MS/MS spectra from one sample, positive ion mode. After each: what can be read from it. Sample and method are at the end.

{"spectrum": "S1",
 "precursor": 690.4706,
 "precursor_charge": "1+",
 "data": [[57.0719, 41], [104.1078, 73, "C5H14NO+"], [184.0723, 999, "C5H15NO4P+"], [185.0791, 53], [277.2183, 41], [297.1240, 22], [319.1807, 20], [478.3278, 25], [659.3043, 24], [672.4697, 21]]}
A weak lead: PS 30:0, C36H70NO10P, [M+H-H2O]+.

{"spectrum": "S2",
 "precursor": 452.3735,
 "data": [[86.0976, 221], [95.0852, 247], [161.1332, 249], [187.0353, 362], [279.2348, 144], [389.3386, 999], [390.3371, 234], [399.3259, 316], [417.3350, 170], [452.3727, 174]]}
Precursor loses H2O + NH3 to 417.3350. Fragments with one fitting formula: 161.1332 C12H17+, 95.0852 C7H11+. No formula scored well. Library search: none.

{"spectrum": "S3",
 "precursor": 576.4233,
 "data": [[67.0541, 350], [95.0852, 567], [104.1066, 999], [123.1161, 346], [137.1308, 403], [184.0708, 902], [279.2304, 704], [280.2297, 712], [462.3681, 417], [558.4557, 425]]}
Fragments with one fitting formula: 123.1161 C9H15+, 104.1066 C5H14NO+, 95.0852 C7H11+, 67.0541 C5H7+. Possible markers: 104.1066 (choline). No formula scored well. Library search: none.

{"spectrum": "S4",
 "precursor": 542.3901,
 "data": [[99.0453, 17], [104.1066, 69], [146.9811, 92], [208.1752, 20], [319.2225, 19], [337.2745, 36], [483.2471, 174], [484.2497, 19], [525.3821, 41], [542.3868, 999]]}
Fragments with one fitting formula: 104.1066 C5H14NO+. Possible markers: 104.1066 (choline). No formula scored well. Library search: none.

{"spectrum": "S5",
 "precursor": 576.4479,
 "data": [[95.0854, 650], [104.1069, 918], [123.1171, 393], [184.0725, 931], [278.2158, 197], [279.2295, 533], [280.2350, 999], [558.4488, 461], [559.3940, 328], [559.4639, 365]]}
Fragments with one fitting formula: 123.1171 C9H15+, 104.1069 C5H14NO+, 95.0854 C7H11+. Possible markers: 104.1069 (choline). No formula scored well. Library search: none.

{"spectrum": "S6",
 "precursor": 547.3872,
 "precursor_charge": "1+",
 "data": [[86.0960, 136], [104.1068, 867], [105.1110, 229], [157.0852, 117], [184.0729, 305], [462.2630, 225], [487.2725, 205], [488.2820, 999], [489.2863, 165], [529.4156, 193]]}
Fragments with one fitting formula: 104.1068 C5H14NO+, 86.0960 C5H12N+. Possible markers: 104.1068 (choline). No formula scored well. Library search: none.

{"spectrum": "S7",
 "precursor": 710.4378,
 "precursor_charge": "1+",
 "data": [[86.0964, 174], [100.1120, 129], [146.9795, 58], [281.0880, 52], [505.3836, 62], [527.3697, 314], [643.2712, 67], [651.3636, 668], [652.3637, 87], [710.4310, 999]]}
Precursor loses C3H9N to 651.3636. Fragments with one fitting formula: 100.1120 C6H14N+, 86.0964 C5H12N+. Possible markers: 86.0964 (leucine or isoleucine immonium). No formula scored well. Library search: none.

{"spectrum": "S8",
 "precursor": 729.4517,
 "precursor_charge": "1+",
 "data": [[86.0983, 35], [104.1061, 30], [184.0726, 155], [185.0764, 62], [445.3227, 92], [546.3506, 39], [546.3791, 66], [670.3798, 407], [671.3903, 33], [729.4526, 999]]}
Precursor loses C3H9N to 670.3798. Fragments with one fitting formula: 104.1061 C5H14NO+. No formula scored well. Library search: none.

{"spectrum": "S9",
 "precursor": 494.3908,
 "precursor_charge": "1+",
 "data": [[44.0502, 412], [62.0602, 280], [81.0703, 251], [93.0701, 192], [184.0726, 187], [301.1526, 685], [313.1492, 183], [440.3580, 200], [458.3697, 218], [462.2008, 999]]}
Precursor loses 2 H2O to 458.3697, 3 H2O to 440.3580. Fragments with one fitting formula: 93.0701 C7H9+, 81.0703 C6H9+, 62.0602 C2H8NO+, 44.0502 C2H6N+. No formula scored well. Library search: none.

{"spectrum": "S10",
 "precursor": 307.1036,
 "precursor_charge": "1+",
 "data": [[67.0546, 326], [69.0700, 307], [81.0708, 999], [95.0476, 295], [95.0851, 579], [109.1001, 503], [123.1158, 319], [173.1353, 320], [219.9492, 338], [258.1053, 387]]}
Fragments with one fitting formula: 95.0851 C7H11+, 81.0708 C6H9+, 69.0700 C5H9+, 67.0546 C5H7+. Candidate ion formulas, none certain: C13H15N4O5+, score 0.11. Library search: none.

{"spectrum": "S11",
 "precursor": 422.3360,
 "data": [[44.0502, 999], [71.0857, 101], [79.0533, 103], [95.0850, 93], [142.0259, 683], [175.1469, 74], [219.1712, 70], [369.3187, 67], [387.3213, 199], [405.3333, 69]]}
Fragments with one fitting formula: 95.0850 C7H11+, 71.0857 C5H11+, 44.0502 C2H6N+. No formula scored well. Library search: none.

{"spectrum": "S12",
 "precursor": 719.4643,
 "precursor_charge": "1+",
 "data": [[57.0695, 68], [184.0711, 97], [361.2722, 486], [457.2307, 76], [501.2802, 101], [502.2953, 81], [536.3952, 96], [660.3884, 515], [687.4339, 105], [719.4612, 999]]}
Precursor loses CH4O to 687.4339, C3H9N to 660.3884. Fragments with one fitting formula: 57.0695 C4H9+. No formula scored well. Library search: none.

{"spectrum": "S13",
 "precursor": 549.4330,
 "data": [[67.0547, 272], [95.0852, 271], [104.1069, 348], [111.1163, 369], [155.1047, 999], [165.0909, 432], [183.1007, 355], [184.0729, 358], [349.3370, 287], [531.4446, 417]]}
Fragments with one fitting formula: 111.1163 C8H15+, 104.1069 C5H14NO+, 95.0852 C7H11+, 67.0547 C5H7+. Possible markers: 104.1069 (choline). No formula scored well. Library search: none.

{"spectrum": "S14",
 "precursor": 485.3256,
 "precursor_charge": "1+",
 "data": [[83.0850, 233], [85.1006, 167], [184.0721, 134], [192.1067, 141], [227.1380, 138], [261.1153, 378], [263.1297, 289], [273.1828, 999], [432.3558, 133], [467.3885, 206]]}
Fragments with one fitting formula: 85.1006 C6H13+, 83.0850 C6H11+. No formula scored well. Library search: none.

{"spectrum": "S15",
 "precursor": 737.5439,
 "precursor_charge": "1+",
 "data": [[100.1121, 41, "C6H14N+"], [184.0723, 999, "C5H15NO4P+"], [332.1107, 32], [333.2316, 34], [467.3191, 57], [585.2541, 30], [621.4072, 40], [627.8411, 34], [719.5311, 71, "C38H76N2O8P+ (H2O lost)"], [737.5395, 237, "C38H78N2O9P+ (precursor)"]]}
Best ion formula, uncertain: C38H78N2O9P+.

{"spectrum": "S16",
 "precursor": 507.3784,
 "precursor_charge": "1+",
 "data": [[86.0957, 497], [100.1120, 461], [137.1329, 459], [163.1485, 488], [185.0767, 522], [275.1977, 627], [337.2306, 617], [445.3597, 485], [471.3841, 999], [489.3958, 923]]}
Fragments with one fitting formula: 163.1485 C12H19+, 137.1329 C10H17+, 100.1120 C6H14N+, 86.0957 C5H12N+. No formula scored well. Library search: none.

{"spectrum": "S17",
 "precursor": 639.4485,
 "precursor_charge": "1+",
 "data": [[55.0543, 74, "C4H7+"], [86.0971, 110, "C5H12N+"], [100.1112, 363, "C6H14N+"], [101.1157, 83], [125.0956, 78, "C8H13O+"], [156.1382, 69, "C9H18NO+"], [456.3792, 376, "C28H51NNaO2+"], [580.3755, 657, "C30H56NNaO6P+ (C3H9N lost)"], [581.3767, 177], [639.4429, 999, "C33H65N2NaO6P+ (precursor)"]]}
A weak lead: SM 28:2;O2, C33H65N2O6P, [M+Na]+.

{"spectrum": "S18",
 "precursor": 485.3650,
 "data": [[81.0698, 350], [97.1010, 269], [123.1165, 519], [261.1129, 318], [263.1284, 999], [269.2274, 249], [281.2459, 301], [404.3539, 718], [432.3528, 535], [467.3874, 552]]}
Fragments with one fitting formula: 123.1165 C9H15+, 97.1010 C7H13+, 81.0698 C6H9+. No formula scored well. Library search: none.

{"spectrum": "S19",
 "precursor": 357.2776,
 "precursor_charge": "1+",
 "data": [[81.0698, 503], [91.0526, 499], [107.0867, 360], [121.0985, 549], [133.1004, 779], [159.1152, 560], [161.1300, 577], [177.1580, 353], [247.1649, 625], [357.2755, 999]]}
Ion formula C24H37O2+; adduct and structure open. Much of the strong signal is not assigned to this ion.

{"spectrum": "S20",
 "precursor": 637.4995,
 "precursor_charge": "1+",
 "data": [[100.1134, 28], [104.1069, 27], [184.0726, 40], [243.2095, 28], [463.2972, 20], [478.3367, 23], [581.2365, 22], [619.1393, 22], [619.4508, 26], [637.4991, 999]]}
Fragments with one fitting formula: 104.1069 C5H14NO+. Possible markers: 104.1069 (choline). No formula scored well. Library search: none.

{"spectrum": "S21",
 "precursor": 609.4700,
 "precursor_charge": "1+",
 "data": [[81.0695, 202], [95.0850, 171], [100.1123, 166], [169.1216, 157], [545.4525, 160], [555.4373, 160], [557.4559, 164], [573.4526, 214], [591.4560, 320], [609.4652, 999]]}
Precursor loses H2O to 591.4560, 3 H2O to 555.4373, CH2O2 + H2O to 545.4525. Fragments with one fitting formula: 100.1123 C6H14N+, 95.0850 C7H11+, 81.0695 C6H9+. No formula scored well. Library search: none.

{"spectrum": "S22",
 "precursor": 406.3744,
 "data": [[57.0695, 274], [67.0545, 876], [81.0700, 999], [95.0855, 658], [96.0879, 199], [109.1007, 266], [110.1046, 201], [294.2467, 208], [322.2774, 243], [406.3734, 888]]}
Fragments with one fitting formula: 109.1007 C8H13+, 95.0855 C7H11+, 81.0700 C6H9+, 67.0545 C5H7+, 57.0695 C4H9+. No formula scored well. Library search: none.

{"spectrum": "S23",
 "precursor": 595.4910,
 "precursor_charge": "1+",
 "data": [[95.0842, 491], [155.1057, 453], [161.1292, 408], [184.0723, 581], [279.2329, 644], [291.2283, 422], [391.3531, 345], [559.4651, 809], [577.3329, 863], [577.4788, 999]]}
Precursor loses H2O to 577.4788. No formula scored well. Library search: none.

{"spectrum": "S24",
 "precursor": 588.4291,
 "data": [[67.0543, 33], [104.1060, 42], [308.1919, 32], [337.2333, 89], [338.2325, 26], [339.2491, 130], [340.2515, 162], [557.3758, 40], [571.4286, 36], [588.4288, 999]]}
Fragments with one fitting formula: 104.1060 C5H14NO+, 67.0543 C5H7+. Possible markers: 104.1060 (choline). No formula scored well. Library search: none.

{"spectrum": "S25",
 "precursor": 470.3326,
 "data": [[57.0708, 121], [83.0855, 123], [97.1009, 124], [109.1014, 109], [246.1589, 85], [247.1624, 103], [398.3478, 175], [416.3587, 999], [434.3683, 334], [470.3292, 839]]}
Fragments with one fitting formula: 109.1014 C8H13+, 97.1009 C7H13+, 83.0855 C6H11+, 57.0708 C4H9+. No formula scored well. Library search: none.

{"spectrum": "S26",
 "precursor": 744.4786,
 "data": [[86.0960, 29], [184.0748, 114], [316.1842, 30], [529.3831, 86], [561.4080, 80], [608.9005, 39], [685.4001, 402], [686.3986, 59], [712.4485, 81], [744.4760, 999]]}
Precursor loses CH4O to 712.4485, C3H9N to 685.4001. Fragments with one fitting formula: 86.0960 C5H12N+. No formula scored well. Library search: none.

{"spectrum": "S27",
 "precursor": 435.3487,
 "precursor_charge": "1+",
 "data": [[43.0546, 154, "C3H7+"], [81.0713, 143], [85.1011, 136, "C6H13+"], [95.0848, 148, "C7H11+"], [123.1180, 131], [279.2307, 170, "C18H31O2+"], [389.3394, 999, "C26H45O2+ (CH2O2 lost)"], [399.3242, 262, "C27H43O2+ (2 H2O lost)"], [417.3349, 325, "C27H45O3+ (H2O lost)"], [417.3642, 160]]}
Likely formula C27H46O4 ([M+H]+, ion C27H47O4+).
Possible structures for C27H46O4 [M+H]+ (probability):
- CC(C)CCCC(C)C1CCC2C(C(=O)O)C(C3(C)CCCCC3C(=O)O)CCC12C, p=0.08
- CC(C)CCCC(C)C1CCC2C3CCC(C(=O)O)C(C)(CCC(=O)O)C3CCC12C, p=0.03
- CC(C)CCCC(C)C1CCC2C3CC(=O)OC(C)(CCCCC(=O)O)C3CCC12C, p=0.03
- other, p=0.86

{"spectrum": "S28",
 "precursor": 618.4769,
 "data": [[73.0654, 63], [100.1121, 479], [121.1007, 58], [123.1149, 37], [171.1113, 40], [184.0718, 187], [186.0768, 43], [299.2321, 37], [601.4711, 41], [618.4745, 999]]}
Fragments with one fitting formula: 121.1007 C9H13+, 100.1121 C6H14N+, 73.0654 C4H9O+. No formula scored well. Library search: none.

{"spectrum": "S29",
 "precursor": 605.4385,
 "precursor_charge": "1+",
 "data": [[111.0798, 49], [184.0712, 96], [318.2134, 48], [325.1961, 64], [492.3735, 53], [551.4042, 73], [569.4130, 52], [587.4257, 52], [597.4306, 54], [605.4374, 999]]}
Precursor loses H2O to 587.4257, 3 H2O to 551.4042. No formula scored well. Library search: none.

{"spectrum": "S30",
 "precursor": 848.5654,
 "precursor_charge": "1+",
 "data": [[104.1069, 27, "C5H14NO+"], [184.0723, 606, "C5H15NO4P+"], [185.0748, 20], [289.9956, 35], [497.3317, 27], [578.3997, 29], [681.3307, 20], [789.4349, 64], [830.5488, 40, "C44H81NO11P+ (H2O lost)"], [848.5624, 999, "C44H83NO12P+ (precursor)"]]}
Likely formula C44H82NO12P ([M+H]+, ion C44H83NO12P+).
Possible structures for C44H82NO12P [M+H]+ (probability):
- CCCCCCCCCCCCCCCC(=O)OCC(COP(=O)([O-])OCC[N+](C)(C)C)OC(=O)CCCCC(=O)CC1C(O)CC(O)C1C=CC(O)CCCCC, p=0.04
- CCCCCCCCCCCCCCCC(=O)OC(COC(=O)CCCCC(=O)CC1C(O)CC(O)C1C=CC(O)CCCCC)COP(=O)([O-])OCC[N+](C)(C)C, p=0.04
- CCCCCCCCCCCCCCCC(=O)OCC(COP(=O)([O-])OCC[N+](C)(C)C)OC(=O)CCCC=CCC1C(O)CC(O)OC1C=CC(O)CCCCC, p=0.03
- other, p=0.89

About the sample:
Organism: Homo sapiens
Acquired on: 6545 Q-TOF LC/MS
Study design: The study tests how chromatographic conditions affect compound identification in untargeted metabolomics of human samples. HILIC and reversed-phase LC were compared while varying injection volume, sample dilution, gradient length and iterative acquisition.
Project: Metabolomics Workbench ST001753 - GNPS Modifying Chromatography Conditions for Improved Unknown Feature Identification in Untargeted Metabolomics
